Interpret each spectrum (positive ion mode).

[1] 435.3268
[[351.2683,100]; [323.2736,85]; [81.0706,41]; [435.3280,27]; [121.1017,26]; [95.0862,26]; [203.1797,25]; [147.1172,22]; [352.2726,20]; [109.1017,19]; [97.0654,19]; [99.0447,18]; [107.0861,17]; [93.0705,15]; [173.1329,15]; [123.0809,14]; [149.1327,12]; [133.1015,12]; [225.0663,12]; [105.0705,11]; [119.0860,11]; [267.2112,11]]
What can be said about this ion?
By mass alone: 173.1329 C13H17+, 149.1327 C11H17+, 147.1172 C11H15+, 133.1015 C10H13+, 123.0809 C8H11O+, 121.1017 C9H13+, 119.0860 C9H11+, 109.1017 C8H13+, 107.0861 C8H11+, 105.0705 C8H9+, 99.0447 C5H7O2+, 97.0654 C6H9O+, 95.0862 C7H11+, 93.0705 C7H9+. Observed at 51.8 min.

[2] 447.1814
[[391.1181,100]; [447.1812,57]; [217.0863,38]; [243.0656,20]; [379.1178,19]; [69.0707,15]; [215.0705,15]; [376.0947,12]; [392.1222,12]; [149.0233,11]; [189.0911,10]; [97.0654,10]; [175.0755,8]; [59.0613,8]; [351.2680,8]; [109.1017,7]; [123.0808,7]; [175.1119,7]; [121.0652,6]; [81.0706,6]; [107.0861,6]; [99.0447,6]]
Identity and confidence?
By mass alone: 149.0233 C8H5O3+, 123.0808 C8H11O+, 121.0652 C8H9O+, 109.1017 C8H13+, 107.0861 C8H11+, 99.0447 C5H7O2+, 97.0654 C6H9O+. Observed at 51.9 min.

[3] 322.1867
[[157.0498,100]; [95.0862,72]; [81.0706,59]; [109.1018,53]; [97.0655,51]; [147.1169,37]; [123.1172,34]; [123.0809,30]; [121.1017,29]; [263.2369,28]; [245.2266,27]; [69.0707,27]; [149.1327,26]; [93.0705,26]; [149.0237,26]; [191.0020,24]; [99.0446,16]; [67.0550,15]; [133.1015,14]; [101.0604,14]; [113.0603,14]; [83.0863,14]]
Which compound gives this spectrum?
By mass alone: 123.1172 C9H15+, 121.1017 C9H13+, 113.0603 C6H9O2+, 109.1018 C8H13+, 101.0604 C5H9O2+, 99.0446 C5H7O2+, 97.0655 C6H9O+, 95.0862 C7H11+, 93.0705 C7H9+. Observed at 51.9 min.

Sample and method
Sample origin: Aspergillus terreus
Acquired on: Q Exactive
Title: FAC-MS A terreus
